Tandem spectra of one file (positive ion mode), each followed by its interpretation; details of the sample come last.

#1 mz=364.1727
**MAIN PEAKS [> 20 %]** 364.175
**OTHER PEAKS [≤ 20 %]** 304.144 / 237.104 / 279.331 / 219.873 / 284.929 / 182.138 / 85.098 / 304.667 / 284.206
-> Losses from the precursor: HPO3 to 284.206. No formula scored well. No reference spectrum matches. It comes off at 5.1 min.

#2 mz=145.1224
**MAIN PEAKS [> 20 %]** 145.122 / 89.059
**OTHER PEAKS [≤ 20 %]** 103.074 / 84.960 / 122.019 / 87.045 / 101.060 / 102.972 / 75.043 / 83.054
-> Losses from the precursor: C4H8 to 89.059. Composition C8H17O2+; not identified further. A better scan would help confirm this. It comes off at 5.2 min.

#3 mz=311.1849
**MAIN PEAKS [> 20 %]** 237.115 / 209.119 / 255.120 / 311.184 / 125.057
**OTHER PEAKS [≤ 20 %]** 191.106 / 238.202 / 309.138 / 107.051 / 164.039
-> Tentative composition C17H27O5+. A better scan would help confirm this. Some main peaks are unassigned, so the spectrum may be mixed. It comes off at 5.6 min.

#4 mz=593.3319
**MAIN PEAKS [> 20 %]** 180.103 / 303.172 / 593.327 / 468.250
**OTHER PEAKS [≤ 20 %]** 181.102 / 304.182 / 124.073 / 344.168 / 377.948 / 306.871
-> Ion C33H45N4O6+, likely [M+H]+ of C33H44N4O6; structure open. It comes off at 5.6 min.

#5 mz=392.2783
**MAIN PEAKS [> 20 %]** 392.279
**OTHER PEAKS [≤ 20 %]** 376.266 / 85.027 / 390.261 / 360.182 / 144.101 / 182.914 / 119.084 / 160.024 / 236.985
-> Tentative composition C23H38NO4+. A better scan would help confirm this. It comes off at 5.8 min.

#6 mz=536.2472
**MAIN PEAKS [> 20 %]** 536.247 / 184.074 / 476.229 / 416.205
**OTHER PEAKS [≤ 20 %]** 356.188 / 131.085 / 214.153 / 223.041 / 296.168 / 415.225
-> By mass alone: 131.085 C10H11+. No formula scored well. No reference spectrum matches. It comes off at 6.0 min.

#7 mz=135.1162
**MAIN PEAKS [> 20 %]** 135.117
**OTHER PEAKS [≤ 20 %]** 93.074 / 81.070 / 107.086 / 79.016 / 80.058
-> Losses from the precursor: C2H4 to 107.086. Composition C10H15+; not identified further. Possibly formed in the source. It comes off at 6.0 min.

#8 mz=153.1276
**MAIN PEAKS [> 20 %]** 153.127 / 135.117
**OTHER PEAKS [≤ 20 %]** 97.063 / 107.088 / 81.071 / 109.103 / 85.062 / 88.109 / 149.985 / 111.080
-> Losses from the precursor: H2O to 135.117, C3H6 to 111.080. Composition C10H17O+; not identified further. It comes off at 6.0 min.

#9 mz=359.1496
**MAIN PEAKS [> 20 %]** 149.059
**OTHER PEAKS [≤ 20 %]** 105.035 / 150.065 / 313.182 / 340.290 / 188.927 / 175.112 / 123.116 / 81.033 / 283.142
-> Fragments: 175.112 C12H15O+, 149.059 C9H9O2+, 123.116 C9H15+. Likely Triethylene glycol dibenzoate, O=C(OCCOCCOCCOC(=O)c1ccccc1)c1ccccc1 (C20H22O6, [M+H]+). It comes off at 6.6 min.
Structure candidates for C20H22O6 [M+H]+, most likely first: 0.80 Triethylene glycol dibenzoate, O=C(OCCOCCOCCOC(=O)c1ccccc1)c1ccccc1 | 0.20 not listed

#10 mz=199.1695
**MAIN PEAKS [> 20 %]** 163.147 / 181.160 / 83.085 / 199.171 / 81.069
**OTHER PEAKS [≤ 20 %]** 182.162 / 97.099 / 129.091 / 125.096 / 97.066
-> Losses from the precursor: 2 H2O to 163.147. [M+H]+ of C12H22O2; a weak lead is gamma-Dodecalactone, CCCCCCCCC1CCC(=O)O1 or something close to it. Class: Lactones. A better scan would help confirm this. It comes off at 7.2 min.
Structure candidates for C12H22O2 [M+H]+, most likely first: 0.30 5-Dodecanolide, CCCCCCCC1CCCC(=O)O1 | 0.08 gamma-Dodecalactone, CCCCCCCCC1CCC(=O)O1 | 0.08 7-Hexyloxepan-2-one, CCCCCCC1CCCCC(=O)O1 | 0.54 not listed

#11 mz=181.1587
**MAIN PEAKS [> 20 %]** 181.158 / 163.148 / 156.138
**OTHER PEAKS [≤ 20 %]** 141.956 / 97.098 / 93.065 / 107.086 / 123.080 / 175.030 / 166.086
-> Losses from the precursor: H2O to 163.148. Assigned ions: 163.148 C12H19+, 123.080 C8H11O+, 107.086 C8H11+. Ion C12H21O+, likely [M+H]+ of C12H20O; structure open. It comes off at 7.2 min.

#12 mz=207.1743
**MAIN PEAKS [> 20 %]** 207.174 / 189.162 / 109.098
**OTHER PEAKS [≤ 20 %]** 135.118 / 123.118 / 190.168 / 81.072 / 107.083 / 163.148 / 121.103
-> Losses from the precursor: H2O to 189.162. Composition C14H23O+; not identified further. A better scan would help confirm this. It comes off at 7.7 min.

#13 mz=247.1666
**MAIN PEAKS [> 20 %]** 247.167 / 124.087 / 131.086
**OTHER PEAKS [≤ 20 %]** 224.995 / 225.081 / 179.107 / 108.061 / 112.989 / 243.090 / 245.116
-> Composition C14H24NaO2+; not identified further. This ion alone may not settle the call. It comes off at 7.7 min.

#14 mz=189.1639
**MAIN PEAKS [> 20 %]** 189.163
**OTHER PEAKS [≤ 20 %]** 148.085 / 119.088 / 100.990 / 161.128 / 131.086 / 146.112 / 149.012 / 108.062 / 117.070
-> Composition C14H21+; not identified further. Possibly formed in the source. It comes off at 7.7 min.

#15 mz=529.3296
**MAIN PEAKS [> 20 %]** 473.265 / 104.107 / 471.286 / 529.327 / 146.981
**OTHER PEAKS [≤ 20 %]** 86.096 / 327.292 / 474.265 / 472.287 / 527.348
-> Losses from the precursor: C4H8 to 473.265. By mass alone: 104.107 C5H14NO+, 86.096 C5H12N+. No formula scored well. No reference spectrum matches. It comes off at 7.8 min.

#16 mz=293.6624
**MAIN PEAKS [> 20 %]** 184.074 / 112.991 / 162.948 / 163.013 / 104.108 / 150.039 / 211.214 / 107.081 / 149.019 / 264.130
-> No formula scored well. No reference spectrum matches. It comes off at 7.8 min.

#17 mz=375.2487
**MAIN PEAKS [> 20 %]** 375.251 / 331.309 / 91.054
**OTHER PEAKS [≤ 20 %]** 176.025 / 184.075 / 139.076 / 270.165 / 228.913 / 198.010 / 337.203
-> By mass alone: 91.054 C7H7+. No formula scored well. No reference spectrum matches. It comes off at 8.1 min.

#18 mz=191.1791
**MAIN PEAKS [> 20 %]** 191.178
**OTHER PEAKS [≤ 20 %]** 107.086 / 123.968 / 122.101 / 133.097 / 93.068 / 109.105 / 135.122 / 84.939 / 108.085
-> Composition C14H23+; not identified further. Possibly formed in the source. It comes off at 8.4 min.

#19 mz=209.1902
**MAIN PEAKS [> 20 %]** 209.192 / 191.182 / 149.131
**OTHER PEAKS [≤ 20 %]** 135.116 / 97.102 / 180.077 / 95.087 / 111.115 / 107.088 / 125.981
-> No formula scored well. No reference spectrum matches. It comes off at 8.4 min.

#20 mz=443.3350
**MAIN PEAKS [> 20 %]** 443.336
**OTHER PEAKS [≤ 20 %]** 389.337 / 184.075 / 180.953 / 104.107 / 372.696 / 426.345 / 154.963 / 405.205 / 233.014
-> By mass alone: 104.107 C5H14NO+. No formula scored well. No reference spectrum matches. It comes off at 8.7 min.

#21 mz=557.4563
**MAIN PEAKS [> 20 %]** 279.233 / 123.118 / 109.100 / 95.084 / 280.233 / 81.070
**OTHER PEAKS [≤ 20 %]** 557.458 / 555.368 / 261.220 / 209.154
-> Tentative composition C36H61O4+. This ion alone may not settle the call. It comes off at 9.0 min.

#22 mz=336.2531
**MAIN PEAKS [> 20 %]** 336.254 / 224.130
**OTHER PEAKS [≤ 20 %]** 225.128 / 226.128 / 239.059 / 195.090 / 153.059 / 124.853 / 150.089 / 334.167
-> Composition C20H34NO3+; not identified further. It comes off at 9.5 min.

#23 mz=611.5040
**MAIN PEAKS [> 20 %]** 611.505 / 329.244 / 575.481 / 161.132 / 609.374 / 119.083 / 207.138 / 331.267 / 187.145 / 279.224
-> Losses from the precursor: 2 H2O to 575.481. Fragments: 575.481 C40H63O2+, 161.132 C12H17+. Tentative composition C40H67O4+. It comes off at 9.8 min.

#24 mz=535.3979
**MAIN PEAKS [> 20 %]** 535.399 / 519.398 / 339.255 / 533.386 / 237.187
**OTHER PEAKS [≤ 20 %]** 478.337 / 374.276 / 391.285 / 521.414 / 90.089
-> Tentative composition C32H55O6+. A better scan would help confirm this. It comes off at 9.9 min.

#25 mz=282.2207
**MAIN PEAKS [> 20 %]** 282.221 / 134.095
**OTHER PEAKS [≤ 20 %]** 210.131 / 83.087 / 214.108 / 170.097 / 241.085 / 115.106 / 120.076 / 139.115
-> Tentative composition C20H28N+. A better scan would help confirm this. It comes off at 10.0 min.
Structure candidates for C20H27N [M+H]+, most likely first: 0.18 N-phenyl-4-(2,4,4-trimethylpentan-2-yl)aniline, CC(C)(C)CC(C)(C)c1ccc(Nc2ccccc2)cc1 | 0.12 DBDPA, CC(C)(C)c1ccc(Nc2ccc(C(C)(C)C)cc2)cc1 | 0.70 not listed

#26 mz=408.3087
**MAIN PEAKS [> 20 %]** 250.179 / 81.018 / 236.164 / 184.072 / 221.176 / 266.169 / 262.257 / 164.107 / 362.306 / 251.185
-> By mass alone: 164.107 C10H14NO+. No formula scored well. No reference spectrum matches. It comes off at 10.3 min.

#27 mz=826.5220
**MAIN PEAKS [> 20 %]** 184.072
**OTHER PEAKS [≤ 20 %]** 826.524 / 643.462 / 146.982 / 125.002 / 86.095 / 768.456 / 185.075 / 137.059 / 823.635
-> Assigned ions: 184.072 C5H15NO4P+, 137.059 C8H9O2+, 86.095 C5H12N+. Ion C44H77NO11P+, likely [M+H]+ of C44H76NO11P; structure open. It comes off at 10.4 min.

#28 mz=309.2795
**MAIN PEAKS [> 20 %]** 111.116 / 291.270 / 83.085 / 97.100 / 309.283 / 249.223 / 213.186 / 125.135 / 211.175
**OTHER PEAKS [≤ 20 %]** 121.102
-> Assigned ions: 111.116 C8H15+, 83.085 C6H11+. Composition C20H37O2+; not identified further. It comes off at 10.6 min.

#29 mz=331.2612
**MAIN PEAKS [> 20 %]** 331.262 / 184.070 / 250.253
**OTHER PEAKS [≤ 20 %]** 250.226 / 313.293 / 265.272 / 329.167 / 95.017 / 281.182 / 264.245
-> No formula scored well. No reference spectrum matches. It comes off at 10.6 min.

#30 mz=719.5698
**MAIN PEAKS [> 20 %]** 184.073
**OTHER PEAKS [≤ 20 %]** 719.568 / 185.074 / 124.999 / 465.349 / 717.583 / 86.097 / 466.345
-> Ion C39H80N2O7P+, likely [M+H]+ of C39H79N2O7P; structure open. A better scan would help confirm this. It comes off at 10.7 min.

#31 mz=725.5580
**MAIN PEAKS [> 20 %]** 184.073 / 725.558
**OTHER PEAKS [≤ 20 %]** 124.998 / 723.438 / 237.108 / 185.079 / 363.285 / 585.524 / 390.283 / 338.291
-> Peaks explained: 184.073 C5H15NO4P+, 124.998 C4HN2O3+. Probably SM 36:4;O2, C41H77N2O6P, as [M+H]+. It comes off at 10.9 min.

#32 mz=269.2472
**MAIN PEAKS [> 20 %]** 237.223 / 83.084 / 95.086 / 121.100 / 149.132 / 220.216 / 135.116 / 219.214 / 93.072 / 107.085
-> Composition C17H33O2+; not identified further. A better scan would help confirm this. It comes off at 10.9 min.

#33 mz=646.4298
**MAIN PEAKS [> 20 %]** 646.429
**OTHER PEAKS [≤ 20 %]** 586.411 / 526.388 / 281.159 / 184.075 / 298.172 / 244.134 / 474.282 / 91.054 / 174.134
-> By mass alone: 91.054 C7H7+. No formula scored well. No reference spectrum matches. It comes off at 11.5 min.

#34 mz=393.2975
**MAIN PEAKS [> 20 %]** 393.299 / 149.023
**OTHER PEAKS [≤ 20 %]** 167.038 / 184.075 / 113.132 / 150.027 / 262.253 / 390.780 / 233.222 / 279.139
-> Tentative composition C22H42NaO4+. A better scan would help confirm this. It comes off at 11.5 min.

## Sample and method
Organism or sample type: Homo sapiens
Mass spectrometer: maXis 4G
Preparation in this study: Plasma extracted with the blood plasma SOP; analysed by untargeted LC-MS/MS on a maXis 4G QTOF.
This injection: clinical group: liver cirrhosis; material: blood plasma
Title: Nobel twin study blood plasma
Tags: blood, serum, twins, NAFLD, Cirrhosis
